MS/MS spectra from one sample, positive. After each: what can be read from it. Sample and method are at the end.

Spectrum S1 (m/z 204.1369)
- 204.1349	1.00 "C8H18N3O3+ (precursor)"
- 159.1127	0.11 "C7H15N2O2+ loss of CH3NO"
- 158.1288	0.38 "C7H16N3O+ loss of CH2O2"
- 144.0657	0.09 "C6H10NO3+ loss of C2H8N2"
- 138.0552	0.18
- 134.0814	0.21 "C5H12NO3+ loss of C3H6N2"
- 126.0551	0.12 "C6H8NO2+ loss of C2H10N2O"
- 118.0863	0.13 "C5H12NO2+ loss of C3H6N2O"
- 112.0758	0.08 "C6H10NO+ loss of C2H8N2O2"
- 86.0965	0.18 "C5H12N+"
- 72.0810	0.15 "C4H10N+"
- 71.0606	0.09 "C3H7N2+"
- 71.0494	0.11 "C4H7O+"
- 60.0448	0.19 "C2H6NO+"
Result: Best ion formula, uncertain: C8H18N3O3+. Estimated probability 0.83. tR 26 s.

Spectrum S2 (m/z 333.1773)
- 217.0819	0.24 "C8H13N2O5+"
- 215.1389	0.22 "C10H19N2O3+"
- 201.1238	0.23 "C9H17N2O3+"
- 200.1408	0.17
- 189.0870	0.25 "C7H13N2O4+"
- 187.1443	1.00 "C9H19N2O2+"
- 173.1285	0.46 "C8H17N2O2+"
- 157.1334	0.16 "C8H17N2O+"
- 101.0710	0.16 "C4H9N2O+"
- 86.0964	0.92 "C5H12N+"
- 74.0602	0.25 "C3H8NO+"
- 72.0810	0.35 "C4H10N+"
- 70.0654	0.16 "C4H8N+"
- 60.0448	0.15 "C2H6NO+"
Result: Likely formula C13H24N4O6 ([M+H]+, ion C13H25N4O6+). A better scan would help confirm this. Estimated probability 0.83. tR 31 s.

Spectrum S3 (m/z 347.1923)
- 311.1592	0.16
- 293.1487	0.24
- 216.0980	0.19 "C8H14N3O4+"
- 213.1599	0.15 "C11H21N2O2+"
- 201.1268	0.20 "C12H15N3+•"
- 186.1128	0.27 "C9H16NO3+"
- 185.1650	0.30 "C10H21N2O+"
- 173.1311	0.13
- 150.0914	0.15 "C9H12NO+"
- 105.0671	0.21 "C3H9N2O2+"
- 86.0965	1.00 "C5H12N+"
- 72.0810	0.43 "C4H10N+"
- 70.0660	0.20 "C4H8N+"
- 60.0448	0.19 "C2H6NO+"
Result: [M+H]+ of C14H26N4O6; a weak lead is Ser-Gln-Ile, CCC(C)C(NC(=O)C(CCC(N)=O)NC(=O)C(N)CO)C(=O)O or something close to it. Estimated probability 0.51. tR 44 s.
Possible structures for C14H26N4O6 [M+H]+ (probability): Ser-Gln-Ile, CCC(C)C(NC(=O)C(CCC(N)=O)NC(=O)C(N)CO)C(=O)O 0.12; Gln-Ser-Ile, CCC(C)C(NC(=O)C(CO)NC(=O)C(N)CCC(N)=O)C(=O)O 0.05; Ser-Gln-Leu, CC(C)CC(NC(=O)C(CCC(N)=O)NC(=O)C(N)CO)C(=O)O 0.04; Gln-Ser-Leu, CC(C)CC(NC(=O)C(CO)NC(=O)C(N)CCC(N)=O)C(=O)O 0.03; other 0.76

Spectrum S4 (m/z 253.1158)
- 213.9259	0.21
- 207.1162	0.24
- 166.0887	0.98
- 148.1130	0.10 "C10H14N+"
- 129.1040	0.13
- 120.0809	1.00 "C8H10N+"
- 110.0714	0.25
- 86.0964	0.19 "C5H12N+"
- 85.0398	0.19 "C3H5N2O+"
- 84.0809	0.31 "C5H10N+"
- 84.0452	0.13 "C4H6NO+"
- 72.0817	0.13 "C4H10N+"
- 70.0661	0.24 "C4H8N+"
- 60.0448	0.66 "C2H6NO+"
Result: Likely Ser-phe, NC(CO)C(=O)NC(Cc1ccccc1)C(=O)O or a close isomer (C12H16N2O4, [M+H]+). Likely class: Carboxylic acids and derivatives. Estimated probability 0.89. tR 52 s.
Possible structures for C12H16N2O4 [M+H]+ (probability): Ser-phe, NC(CO)C(=O)NC(Cc1ccccc1)C(=O)O 0.89; other 0.11

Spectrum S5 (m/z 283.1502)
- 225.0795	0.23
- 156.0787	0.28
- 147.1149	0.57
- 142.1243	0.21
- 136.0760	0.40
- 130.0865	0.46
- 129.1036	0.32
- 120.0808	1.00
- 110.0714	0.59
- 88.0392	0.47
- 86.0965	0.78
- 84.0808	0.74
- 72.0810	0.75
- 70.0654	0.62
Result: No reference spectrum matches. No confident formula. By mass alone: 88.0392 C3H6NO2+, 86.0965 C5H12N+, 84.0808 C5H10N+, 72.0810 C4H10N+, 70.0654 C4H8N+. Often a marker: 86.0965 (leucine or isoleucine immonium), 84.0808 (lysine or pipecolate immonium), 70.0654 (proline immonium); isomers are possible. tR 88 s.

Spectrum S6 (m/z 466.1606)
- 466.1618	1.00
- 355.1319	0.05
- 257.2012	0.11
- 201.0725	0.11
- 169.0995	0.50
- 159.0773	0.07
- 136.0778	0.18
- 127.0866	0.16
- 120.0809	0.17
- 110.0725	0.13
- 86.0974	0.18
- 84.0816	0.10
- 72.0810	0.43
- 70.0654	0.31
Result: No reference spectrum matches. No confident formula. By mass alone: 120.0809 C8H10N+, 86.0974 C5H12N+, 84.0816 C5H10N+, 72.0810 C4H10N+, 70.0654 C4H8N+. Often a marker: 120.0809 (phenylalanine immonium), 86.0974 (leucine or isoleucine immonium), 84.0816 (lysine or pipecolate immonium); isomers are possible. tR 93 s.

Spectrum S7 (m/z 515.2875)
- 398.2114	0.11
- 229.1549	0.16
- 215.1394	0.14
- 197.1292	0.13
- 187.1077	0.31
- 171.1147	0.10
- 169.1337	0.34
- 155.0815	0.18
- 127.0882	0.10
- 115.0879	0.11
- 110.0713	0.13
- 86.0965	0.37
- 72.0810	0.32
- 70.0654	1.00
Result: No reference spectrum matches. No confident formula. By mass alone: 86.0965 C5H12N+, 72.0810 C4H10N+, 70.0654 C4H8N+. Often a marker: 86.0965 (leucine or isoleucine immonium), 70.0654 (proline immonium); isomers are possible. tR 106 s.

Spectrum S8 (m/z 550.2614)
- 550.2610	0.17 "C24H36N7O8+ (precursor)"
- 435.1989	0.29
- 418.1924	0.11
- 417.1881	0.44
- 407.2027	0.16 "C18H27N6O5+"
- 389.1931	0.17
- 322.1139	0.44 "C13H16N5O5+"
- 305.1073	0.19
- 304.1031	1.00
- 236.0859	0.11
- 235.0824	0.91
- 217.0719	0.15
- 86.0965	0.14 "C5H12N+"
- 70.0654	0.11 "C4H8N+"
Result: Likely formula C24H35N7O8 ([M+H]+, ion C24H36N7O8+). Likely class: Polypeptides. Estimated probability 0.84. tR 108 s.

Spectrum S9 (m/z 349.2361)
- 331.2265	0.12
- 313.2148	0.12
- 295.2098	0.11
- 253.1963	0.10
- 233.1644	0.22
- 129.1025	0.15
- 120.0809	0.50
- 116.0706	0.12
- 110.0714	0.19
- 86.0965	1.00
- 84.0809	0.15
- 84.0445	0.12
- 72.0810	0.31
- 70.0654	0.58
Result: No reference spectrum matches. No confident formula. Mass differences fit H2O to 331.2265, 2 H2O to 313.2148. By mass alone: 120.0809 C8H10N+, 116.0706 C5H10NO2+, 86.0965 C5H12N+, 84.0809 C5H10N+, 84.0445 C4H6NO+, 72.0810 C4H10N+, 70.0654 C4H8N+. Often a marker: 120.0809 (phenylalanine immonium), 86.0965 (leucine or isoleucine immonium), 84.0809 (lysine or pipecolate immonium); isomers are possible. tR 127 s.

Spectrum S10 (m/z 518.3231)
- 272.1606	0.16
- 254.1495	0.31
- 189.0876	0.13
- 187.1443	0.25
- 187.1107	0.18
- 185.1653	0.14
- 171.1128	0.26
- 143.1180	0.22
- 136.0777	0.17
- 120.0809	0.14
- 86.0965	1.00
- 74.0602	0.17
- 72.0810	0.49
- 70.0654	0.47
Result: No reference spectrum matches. No confident formula. By mass alone: 120.0809 C8H10N+, 86.0965 C5H12N+, 74.0602 C3H8NO+, 72.0810 C4H10N+, 70.0654 C4H8N+. Often a marker: 86.0965 (leucine or isoleucine immonium), 70.0654 (proline immonium); isomers are possible. tR 127 s.

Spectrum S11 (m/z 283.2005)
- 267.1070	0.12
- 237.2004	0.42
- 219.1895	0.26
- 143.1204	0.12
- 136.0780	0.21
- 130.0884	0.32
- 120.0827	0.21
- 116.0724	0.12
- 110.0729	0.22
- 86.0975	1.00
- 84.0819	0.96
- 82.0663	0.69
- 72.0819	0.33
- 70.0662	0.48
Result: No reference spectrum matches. Ranked ion formulas (unconfirmed): C15H27N2O3+ (score 0.32, explains 54%). By mass alone: 86.0975 C5H12N+, 84.0819 C5H10N+, 82.0663 C5H8N+, 72.0819 C4H10N+, 70.0662 C4H8N+. Often a marker: 86.0975 (leucine or isoleucine immonium), 84.0819 (lysine or pipecolate immonium), 70.0662 (proline immonium); isomers are possible. tR 135 s.

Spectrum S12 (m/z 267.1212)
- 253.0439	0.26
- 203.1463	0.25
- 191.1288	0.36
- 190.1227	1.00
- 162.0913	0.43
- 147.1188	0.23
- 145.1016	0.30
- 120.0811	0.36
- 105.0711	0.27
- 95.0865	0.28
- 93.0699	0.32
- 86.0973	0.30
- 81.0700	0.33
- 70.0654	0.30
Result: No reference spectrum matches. No confident formula. By mass alone: 145.1016 C11H13+, 120.0811 C8H10N+, 105.0711 C8H9+, 95.0865 C7H11+, 93.0699 C7H9+, 86.0973 C5H12N+, 81.0700 C6H9+, 70.0654 C4H8N+. Often a marker: 120.0811 (phenylalanine immonium), 86.0973 (leucine or isoleucine immonium), 70.0654 (proline immonium); isomers are possible. tR 150 s.

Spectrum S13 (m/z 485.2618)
- 345.1435	0.06
- 271.1283	0.25 "C12H19N2O5+"
- 229.1585	0.04 "C16H21O+"
- 215.1389	0.12 "C10H19N2O3+"
- 187.1086	0.07 "C8H15N2O3+"
- 136.0776	0.10
- 120.0810	0.13 "C8H10N+"
- 116.0707	0.14 "C5H10NO2+"
- 110.0715	0.06 "C5H8N3+"
- 87.0998	0.06
- 86.0965	1.00 "C5H12N+"
- 84.0808	0.06 "C5H10N+"
- 72.0810	0.64 "C4H10N+"
- 70.0654	0.40 "C4H8N+"
Result: Best ion formula, uncertain: C22H37N4O8+. Estimated probability 0.56. tR 156 s.

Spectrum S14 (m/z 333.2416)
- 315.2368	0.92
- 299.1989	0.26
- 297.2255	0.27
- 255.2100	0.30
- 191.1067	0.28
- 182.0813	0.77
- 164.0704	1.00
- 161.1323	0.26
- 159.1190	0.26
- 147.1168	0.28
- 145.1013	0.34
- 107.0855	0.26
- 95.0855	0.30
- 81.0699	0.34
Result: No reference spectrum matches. No confident formula. By mass alone: 161.1323 C12H17+, 147.1168 C11H15+, 145.1013 C11H13+, 107.0855 C8H11+, 95.0855 C7H11+, 81.0699 C6H9+. tR 169 s.

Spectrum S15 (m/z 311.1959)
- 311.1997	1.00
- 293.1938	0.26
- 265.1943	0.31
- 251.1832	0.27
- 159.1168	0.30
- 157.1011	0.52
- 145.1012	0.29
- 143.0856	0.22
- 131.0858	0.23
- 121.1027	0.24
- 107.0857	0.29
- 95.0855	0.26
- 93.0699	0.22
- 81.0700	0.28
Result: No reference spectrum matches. No confident formula. By mass alone: 159.1168 C12H15+, 157.1011 C12H13+, 145.1012 C11H13+, 143.0856 C11H11+, 131.0858 C10H11+, 107.0857 C8H11+, 95.0855 C7H11+, 93.0699 C7H9+, 81.0700 C6H9+. tR 177 s.

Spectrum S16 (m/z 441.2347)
- 265.1544	0.06 "C14H21N2O3+"
- 231.1166	0.09
- 230.1133	0.72 "C9H16N3O4+"
- 213.0870	0.14 "C9H13N2O4+"
- 184.1340	0.05 "C10H18NO2+"
- 177.0547	0.18 "C10H9O3+"
- 151.1120	0.06 "C10H15O+"
- 133.0609	0.07 "C4H9N2O3+"
- 126.0220	0.08
- 107.0856	0.05 "C8H11+"
- 81.0700	0.05 "C6H9+"
- 72.0810	0.11 "C4H10N+"
- 71.0686	0.04
- 70.0654	1.00 "C4H8N+"
Result: Likely formula C20H32N4O7 ([M+H]+, ion C20H33N4O7+). Estimated probability 0.81. tR 193 s.

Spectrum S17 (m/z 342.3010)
- 342.3000	1.00 "C20H40NO3+ (precursor)"
- 219.1777	0.05
- 219.1380	0.15
- 193.1589	0.05
- 191.1431	0.12
- 177.1273	0.42 "C12H17O+"
- 159.1167	0.04 "C12H15+"
- 135.0804	0.10 "C9H11O+"
- 126.0220	0.10
- 121.1012	0.14 "C9H13+"
- 109.1024	0.07 "C8H13+"
- 107.0855	0.08 "C8H11+"
- 95.0864	0.08 "C7H11+"
- 81.0699	0.05 "C6H9+"
Result: Best ion formula, uncertain: C20H40NO3+. Estimated probability 0.73. tR 198 s.

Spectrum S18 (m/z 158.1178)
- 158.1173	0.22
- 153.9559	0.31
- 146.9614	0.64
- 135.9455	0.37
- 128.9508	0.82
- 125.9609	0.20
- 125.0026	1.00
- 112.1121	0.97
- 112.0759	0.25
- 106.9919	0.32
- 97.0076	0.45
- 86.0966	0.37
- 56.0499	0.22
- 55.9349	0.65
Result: Ion formula C8H16NO2+; adduct and structure open. A better scan would help confirm this. Much of the strong signal is not assigned to this ion. tR 199 s.

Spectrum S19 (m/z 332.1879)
- 315.1618	0.43 "C16H27O4S+ loss of NH3"
- 257.1645	0.55
- 255.1585	0.90 "C14H23O4+ loss of C2H7NS"
- 237.1478	0.58 "C14H21O3+ loss of C2H9NOS"
- 219.1379	1.00 "C14H19O2+"
- 201.1275	0.41 "C14H17O+"
- 191.1431	0.44 "C13H19O+"
- 173.1325	0.73 "C13H17+"
- 126.0220	0.49
- 123.1170	0.43 "C9H15+"
- 109.1013	0.66 "C8H13+"
- 107.0855	0.38 "C8H11+"
- 95.0855	0.87 "C7H11+"
- 81.0700	0.82 "C6H9+"
Result: Best ion formula, uncertain: C16H30NO4S+. A better scan would help confirm this. Estimated probability 0.87. tR 201 s.

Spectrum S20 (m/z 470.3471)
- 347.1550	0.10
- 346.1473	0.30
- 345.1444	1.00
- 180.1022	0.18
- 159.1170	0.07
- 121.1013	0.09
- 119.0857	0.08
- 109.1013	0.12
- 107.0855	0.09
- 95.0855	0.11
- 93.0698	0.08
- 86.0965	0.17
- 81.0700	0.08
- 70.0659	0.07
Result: Best ion formula, uncertain: C26H48NO6+. A better scan would help confirm this. Much of the strong signal is not assigned to this ion. tR 206 s.

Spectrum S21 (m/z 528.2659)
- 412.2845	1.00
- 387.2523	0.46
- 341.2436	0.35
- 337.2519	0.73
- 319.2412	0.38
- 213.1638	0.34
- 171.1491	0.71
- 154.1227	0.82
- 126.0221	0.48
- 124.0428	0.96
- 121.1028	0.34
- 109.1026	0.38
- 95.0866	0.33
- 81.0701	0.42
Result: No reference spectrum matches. No confident formula. By mass alone: 95.0866 C7H11+, 81.0701 C6H9+. tR 210 s.

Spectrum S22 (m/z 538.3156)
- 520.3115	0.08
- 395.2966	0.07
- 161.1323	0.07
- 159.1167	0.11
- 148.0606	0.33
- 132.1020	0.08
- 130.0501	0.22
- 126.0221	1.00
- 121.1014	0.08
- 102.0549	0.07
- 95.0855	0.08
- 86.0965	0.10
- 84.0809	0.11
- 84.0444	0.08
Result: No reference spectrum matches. Ranked ion formulas (unconfirmed): C29H48NO6S+ (score 0.19, explains 100%); C25H49NO9P+ (score 0.16, explains 96%). By mass alone: 161.1323 C12H17+, 159.1167 C12H15+, 130.0501 C5H8NO3+, 121.1014 C9H13+, 102.0549 C4H8NO2+, 95.0855 C7H11+, 86.0965 C5H12N+, 84.0809 C5H10N+, 84.0444 C4H6NO+. tR 213 s.

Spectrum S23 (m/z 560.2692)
- 482.3477	0.17
- 462.3054	0.10 "C27H44NO3S+ loss of H2O4S"
- 445.2960	0.15
- 444.2929	0.52 "C23H42NO7+"
- 429.3000	0.41
- 426.2826	0.21 "C23H40NO6+"
- 411.2884	0.11
- 336.2394	0.12
- 335.2362	0.45 "C24H31O+"
- 317.2258	0.14 "C24H29+"
- 209.1325	0.10 "C16H17+"
- 126.0220	0.13 "C2H8NO3S+"
- 92.0528	0.26 "C3H10NS+"
- 75.0265	1.00 "C3H7S+"
Result: Likely formula C27H45NO7S2 ([M+H]+, ion C27H46NO7S2+). Estimated probability 0.80. tR 232 s.
Possible structures for C27H45NO7S2 [M+H]+ (probability): CSCCNC(=O)CCC(C)C1CCC2C3C(=O)CC4CC(OS(=O)(=O)O)CCC4(C)C3CC(O)C12C (in silico) 0.15; other 0.85

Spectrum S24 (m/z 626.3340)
- 371.2585	0.05
- 353.2469	0.07
- 335.2366	0.04
- 307.2401	0.04
- 239.0770	0.06
- 238.0740	0.70 "C8H16NO5S+"
- 220.0638	0.09 "C8H14NO4S+"
- 180.1018	0.05 "C10H14NO2+"
- 159.1166	0.06 "C12H15+"
- 126.0220	1.00 "C2H8NO3S+"
- 113.0597	0.10 "C6H9O2+"
- 95.0491	0.05 "C6H7O+"
- 85.0648	0.06 "C5H9O+"
- 67.0545	0.14 "C5H7+"
Result: Best ion formula, uncertain: C30H53NNaO9S+. This ion alone may not settle the call. Estimated probability 0.60. tR 236 s.

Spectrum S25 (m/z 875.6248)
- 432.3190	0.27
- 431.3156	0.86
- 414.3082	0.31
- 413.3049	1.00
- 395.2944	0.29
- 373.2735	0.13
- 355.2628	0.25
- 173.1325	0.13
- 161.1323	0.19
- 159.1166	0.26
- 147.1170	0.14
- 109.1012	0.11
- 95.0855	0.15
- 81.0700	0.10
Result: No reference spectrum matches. No confident formula. By mass alone: 173.1325 C13H17+, 161.1323 C12H17+, 159.1166 C12H15+, 147.1170 C11H15+, 109.1012 C8H13+, 95.0855 C7H11+, 81.0700 C6H9+. tR 243 s.

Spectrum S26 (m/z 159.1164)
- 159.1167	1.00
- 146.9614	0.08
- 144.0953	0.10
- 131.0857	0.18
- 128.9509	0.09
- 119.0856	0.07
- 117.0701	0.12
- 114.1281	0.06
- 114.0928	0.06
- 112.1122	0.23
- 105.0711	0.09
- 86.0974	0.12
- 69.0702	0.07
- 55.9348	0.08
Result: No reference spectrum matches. No confident formula. Mass differences fit C2H4 to 131.0857, C3H6 to 117.0701. By mass alone: 131.0857 C10H11+, 119.0856 C9H11+, 117.0701 C9H9+, 105.0711 C8H9+, 69.0702 C5H9+. tR 249 s.

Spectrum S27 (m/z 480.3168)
- 480.3154	0.26 "C27H46NO4S+ (precursor)"
- 464.2822	0.26 "C26H42NO4S+ loss of CH4"
- 462.3082	0.16
- 444.2931	0.15 "C27H42NO2S+ loss of 2 H2O"
- 426.2824	0.10 "C27H40NOS+ loss of 3 H2O"
- 353.2472	0.17 "C24H33O2+"
- 335.2363	0.26 "C24H31O+"
- 317.2257	0.12 "C24H29+"
- 227.1431	0.11 "C16H19O+"
- 208.0639	0.11 "C7H14NO4S+"
- 201.1640	0.10 "C15H21+"
- 126.0220	0.35 "C2H8NO3S+"
- 92.0528	0.29 "C3H10NS+"
- 75.0265	1.00 "C3H7S+"
Result: Likely formula C27H45NO4S ([M+H]+, ion C27H46NO4S+). Likely class: Steroids and steroid derivatives. A better scan would help confirm this. Estimated probability 0.82. tR 253 s.
Possible structures for C27H45NO4S [M+H]+ (probability): CSCCNC(=O)CCC(C)C1CCC2C3C(O)CC4CC(O)CCC4(C)C3CC(=O)C12C (in silico) 0.18; other 0.82

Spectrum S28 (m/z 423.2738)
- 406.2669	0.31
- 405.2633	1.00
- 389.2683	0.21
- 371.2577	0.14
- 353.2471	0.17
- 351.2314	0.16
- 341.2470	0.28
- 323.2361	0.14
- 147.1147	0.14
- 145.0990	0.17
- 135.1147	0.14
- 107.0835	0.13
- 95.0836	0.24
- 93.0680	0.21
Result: Ion formula C24H39O6+; adduct and structure open. This ion alone may not settle the call. tR 257 s.

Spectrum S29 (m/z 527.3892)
- 482.3297	0.20 "C27H48NO4S+ loss of C2H7N"
- 464.3195	0.15 "C27H46NO3S+ loss of C2H9NO"
- 447.3212	0.18
- 446.3087	0.52 "C27H44NO2S+ loss of C2H11NO2"
- 429.3011	0.39
- 428.2982	1.00 "C27H42NOS+ loss of C2H13NO3"
- 413.3046	0.15
- 337.2518	0.30 "C16H37N2O3S+"
- 319.2469	0.16 "C21H35S+"
- 213.1636	0.12 "C16H21+"
- 209.1325	0.12
- 174.0973	0.14
- 92.0528	0.31 "C3H10NS+"
- 75.0265	0.93 "C3H7S+"
Result: Best ion formula, uncertain: C29H55N2O4S+. Likely class: Steroids and steroid derivatives. A better scan would help confirm this. Estimated probability 0.72. tR 270 s.

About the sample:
Sample origin: Mus musculus
MS platform: Q-Exactive
Preparation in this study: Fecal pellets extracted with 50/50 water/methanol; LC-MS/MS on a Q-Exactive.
Sample: time: collection 7; material: feces; cage: 11; genotype: LDLR knockout; latitude and longitude as deposited: 32.84 N, 117.26 W; extract: 50/50 water/methanol; medium: high-fat diet; dose: 4 weeks; setting: On counter; treatment: room air control
Project: Mouse Fecal Metabolites
Keywords: Mouse, Fecal, Feces
